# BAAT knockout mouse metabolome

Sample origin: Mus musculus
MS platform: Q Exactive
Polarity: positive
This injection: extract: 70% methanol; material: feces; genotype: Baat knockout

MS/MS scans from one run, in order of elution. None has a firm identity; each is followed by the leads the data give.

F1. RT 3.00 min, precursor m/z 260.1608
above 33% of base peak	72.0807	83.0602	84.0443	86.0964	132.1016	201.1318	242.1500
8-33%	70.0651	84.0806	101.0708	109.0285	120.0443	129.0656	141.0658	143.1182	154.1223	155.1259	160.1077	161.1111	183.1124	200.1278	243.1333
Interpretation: Ion formula probably C11H22N3O4+. Class: Carboxylic acids and derivatives.
Peak formulas, by exact mass: m/z 243.1333 C11H19N2O4+ (NH3 lost); m/z 242.1500 C11H20N3O3+ (H2O lost); m/z 200.1278 C10H18NO3+ (CH4N2O lost); m/z 183.1124 C9H15N2O2+ (C2H7NO2 lost); m/z 160.1077 C6H14N3O2+; m/z 154.1223 C9H16NO+; m/z 143.1182 C7H15N2O+; m/z 141.0658 C6H9N2O2+; m/z 132.1016 C6H14NO2+; m/z 129.0656 C5H9N2O2+; m/z 120.0443 C7H6NO+; m/z 109.0285 C6H5O2+; m/z 101.0708 C4H9N2O+; m/z 86.0964 C5H12N+; m/z 84.0806 C5H10N+; m/z 84.0443 C4H6NO+; m/z 83.0602 C4H7N2+; m/z 72.0807 C4H10N+; m/z 70.0651 C4H8N+

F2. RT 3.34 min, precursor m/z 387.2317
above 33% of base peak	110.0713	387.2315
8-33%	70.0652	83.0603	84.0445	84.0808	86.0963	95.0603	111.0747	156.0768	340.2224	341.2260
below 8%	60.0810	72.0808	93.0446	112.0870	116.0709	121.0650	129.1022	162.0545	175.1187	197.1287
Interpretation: Ion formula probably C18H32N3O6+. The selected precursor is its M+1 isotope peak.

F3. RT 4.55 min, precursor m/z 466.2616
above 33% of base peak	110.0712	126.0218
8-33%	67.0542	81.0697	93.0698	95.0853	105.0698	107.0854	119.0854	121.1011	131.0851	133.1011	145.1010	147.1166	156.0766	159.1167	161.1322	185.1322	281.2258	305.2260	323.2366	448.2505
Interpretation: Ion formula probably C25H40NO5S+. Class: Steroids and steroid derivatives.
Peak formulas, by exact mass: m/z 448.2505 C25H38NO4S+ (H2O lost); m/z 323.2366 C23H31O+; m/z 305.2260 C23H29+; m/z 281.2258 C21H29+; m/z 185.1322 C14H17+; m/z 161.1322 C12H17+; m/z 159.1167 C12H15+; m/z 147.1166 C11H15+; m/z 145.1010 C11H13+; m/z 133.1011 C10H13+; m/z 131.0851 C10H11+; m/z 126.0218 C2H8NO3S+; m/z 119.0854 C9H11+; m/z 107.0854 C8H11+; m/z 105.0698 C8H9+; m/z 95.0853 C7H11+; m/z 93.0698 C7H9+; m/z 81.0697 C6H9+; m/z 67.0542 C5H7+

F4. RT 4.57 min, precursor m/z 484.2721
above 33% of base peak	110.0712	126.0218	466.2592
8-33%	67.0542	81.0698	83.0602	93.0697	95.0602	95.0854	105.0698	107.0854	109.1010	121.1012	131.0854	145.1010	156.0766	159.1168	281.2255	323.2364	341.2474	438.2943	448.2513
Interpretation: The ion is C25H42NO6S+. Class: Steroids and steroid derivatives.
Peak formulas, by exact mass: m/z 448.2513 C25H38NO4S+ (2 H2O lost); m/z 341.2474 C23H33O2+; m/z 323.2364 C23H31O+; m/z 281.2255 C21H29+; m/z 159.1168 C12H15+; m/z 145.1010 C11H13+; m/z 131.0854 C10H11+; m/z 126.0218 C2H8NO3S+; m/z 109.1010 C8H13+; m/z 107.0854 C8H11+; m/z 105.0698 C8H9+; m/z 95.0854 C7H11+; m/z 93.0697 C7H9+; m/z 81.0698 C6H9+; m/z 67.0542 C5H7+
Ranked candidates: 0.09 CC(CC(=O)NCCS(=O)(=O)O)C1CCC2C3C(O)CC4CC(=O)CCC4(C)C3CCC12C as [M+H]+ (in silico); 0.03 CC(CC(=O)NCCS(=O)(=O)O)C1CCC2C3C(O)C(O)C4CC(O)CCC4(C)C3CCC12C as [M+H-H2O]+ (in silico); 0.88 none of these

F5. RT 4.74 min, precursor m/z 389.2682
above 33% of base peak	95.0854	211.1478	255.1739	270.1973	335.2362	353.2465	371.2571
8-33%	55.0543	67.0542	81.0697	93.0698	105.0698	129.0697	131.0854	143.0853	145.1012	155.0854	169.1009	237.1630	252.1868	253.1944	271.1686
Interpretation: Likely CC(CCC(=O)O)C1CCC2C3C(O)C(O)C4CC(O)CCC4(C)C3CC(O)C12C or a close isomer (C24H40O6, [M+H-2H2O]+). Class: Steroids and steroid derivatives.
Peak formulas, by exact mass: m/z 371.2571 C24H35O3+ (H2O lost); m/z 353.2465 C24H33O2+ (2 H2O lost); m/z 335.2362 C24H31O+ (3 H2O lost); m/z 271.1686 C18H23O2+; m/z 270.1973 C19H26O+•; m/z 255.1739 C18H23O+; m/z 253.1944 C19H25+; m/z 252.1868 C19H24+•; m/z 211.1478 C16H19+; m/z 169.1009 C13H13+; m/z 155.0854 C12H11+; m/z 145.1012 C11H13+; m/z 143.0853 C11H11+; m/z 131.0854 C10H11+; m/z 129.0697 C10H9+; m/z 105.0698 C8H9+; m/z 95.0854 C7H11+; m/z 93.0698 C7H9+; m/z 81.0697 C6H9+; m/z 67.0542 C5H7+; m/z 55.0543 C4H7+
Ranked candidates: 0.11 3beta,7alpha,12alpha-Trihydroxychol-5-en-24-oic Acid, CC(CCC(=O)O)C1CCC2C3C(O)C=C4CC(O)CCC4(C)C3CC(O)C12C as [M+H-H2O]+; 0.05 CC(CCC(=O)O)C1CCC2C3C(O)C(O)C4CC(O)CCC4(C)C3CC(O)C12C as [M+H-2H2O]+; 0.04 CC(CCC(=O)O)C1CCC2C3C(=O)C(O)C4CC(O)CCC4(C)C3CCC12C as [M+H-H2O]+; 0.80 none of these

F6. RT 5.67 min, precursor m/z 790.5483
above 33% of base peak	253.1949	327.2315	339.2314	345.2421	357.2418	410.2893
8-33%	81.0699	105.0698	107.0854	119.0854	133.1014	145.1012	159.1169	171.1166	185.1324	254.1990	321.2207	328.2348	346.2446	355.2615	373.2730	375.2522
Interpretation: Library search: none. No confident formula. Low-mass fragments fit 171.1166 C13H15+, 159.1169 C12H15+, 145.1012 C11H13+, 133.1014 C10H13+, 119.0854 C9H11+, 107.0854 C8H11+, 105.0698 C8H9+, 81.0699 C6H9+.

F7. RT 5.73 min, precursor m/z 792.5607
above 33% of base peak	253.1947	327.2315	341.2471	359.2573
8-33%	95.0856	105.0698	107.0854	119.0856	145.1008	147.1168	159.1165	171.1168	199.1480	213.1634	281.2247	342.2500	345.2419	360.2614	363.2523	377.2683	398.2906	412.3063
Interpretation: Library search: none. No confident formula. Low-mass fragments fit 171.1168 C13H15+, 159.1165 C12H15+, 147.1168 C11H15+, 145.1008 C11H13+, 119.0856 C9H11+, 107.0854 C8H11+, 105.0698 C8H9+, 95.0856 C7H11+.

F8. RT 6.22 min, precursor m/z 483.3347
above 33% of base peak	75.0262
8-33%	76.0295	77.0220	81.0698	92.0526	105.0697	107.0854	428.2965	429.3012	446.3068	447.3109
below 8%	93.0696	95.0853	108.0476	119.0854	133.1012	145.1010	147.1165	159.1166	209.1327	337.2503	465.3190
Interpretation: Ion formula probably C27H48NO4S+. The selected precursor is its M+1 isotope peak.

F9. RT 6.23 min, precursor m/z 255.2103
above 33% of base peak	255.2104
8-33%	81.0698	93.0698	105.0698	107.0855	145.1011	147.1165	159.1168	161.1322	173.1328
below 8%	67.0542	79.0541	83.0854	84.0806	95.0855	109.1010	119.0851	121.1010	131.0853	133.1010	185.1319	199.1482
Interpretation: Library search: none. No confident formula. Mass differences fit C4H8 to 199.1482. Low-mass fragments fit 173.1328 C13H17+, 161.1322 C12H17+, 159.1168 C12H15+, 147.1165 C11H15+, 145.1011 C11H13+, 133.1010 C10H13+, 131.0853 C10H11+, 119.0851 C9H11+, 109.1010 C8H13+, 107.0855 C8H11+, 105.0698 C8H9+, 95.0855 C7H11+, 93.0698 C7H9+, 83.0854 C6H11+, 81.0698 C6H9+, 79.0541 C6H7+, 67.0542 C5H7+.

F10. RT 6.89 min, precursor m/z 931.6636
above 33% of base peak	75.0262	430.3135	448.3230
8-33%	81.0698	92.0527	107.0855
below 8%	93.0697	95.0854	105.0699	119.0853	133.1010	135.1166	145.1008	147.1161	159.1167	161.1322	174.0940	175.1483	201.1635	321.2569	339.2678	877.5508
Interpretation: Ion formula probably C54H95N2O6S2+. Another ion of the same compound would help confirm this.
Peak formulas, by exact mass: m/z 448.3230 C27H46NO2S+; m/z 430.3135 C27H44NOS+; m/z 339.2678 C24H35O+; m/z 201.1635 C15H21+; m/z 175.1483 C13H19+; m/z 174.0940 C8H16NOS+; m/z 161.1322 C12H17+; m/z 159.1167 C12H15+; m/z 147.1161 C11H15+; m/z 145.1008 C11H13+; m/z 135.1166 C10H15+; m/z 133.1010 C10H13+; m/z 119.0853 C9H11+; m/z 107.0855 C8H11+; m/z 105.0699 C8H9+; m/z 95.0854 C7H11+; m/z 93.0697 C7H9+; m/z 92.0527 C3H10NS+; m/z 81.0698 C6H9+; m/z 75.0262 C3H7S+
